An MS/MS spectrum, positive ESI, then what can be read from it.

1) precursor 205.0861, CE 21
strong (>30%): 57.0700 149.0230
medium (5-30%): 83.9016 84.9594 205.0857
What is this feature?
Composition C12H13O3+; not identified further. Estimated probability 0.92. Eluted at 250 s.
Possible structures for C12H14O4 [M+H-H2O]+ (probability): Diethyl phthalate, CCOC(=O)c1ccccc1C(=O)OCC: 0.30; Monobutyl phthalate, CCCCOC(=O)c1ccccc1C(=O)O: 0.06; something else: 0.64
Fragment ions: 205.0857 C12H13O3+ precursor; 149.0230 C8H5O3+ (C4H8 lost); 57.0700 C4H9+

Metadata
Organism or sample type: Homo sapiens; human cytomegalovirus
Instrument: Thermo Orbitrap Exploris 240
Study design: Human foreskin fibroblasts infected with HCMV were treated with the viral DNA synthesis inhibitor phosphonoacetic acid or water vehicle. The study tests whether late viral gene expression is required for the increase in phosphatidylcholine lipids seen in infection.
Time: 72 hours post infection
Treatment: HCMV infection with vehicle (water)
Method: positive mode, reversed phase C18
Material: cultured primary fibroblast cells
Strain: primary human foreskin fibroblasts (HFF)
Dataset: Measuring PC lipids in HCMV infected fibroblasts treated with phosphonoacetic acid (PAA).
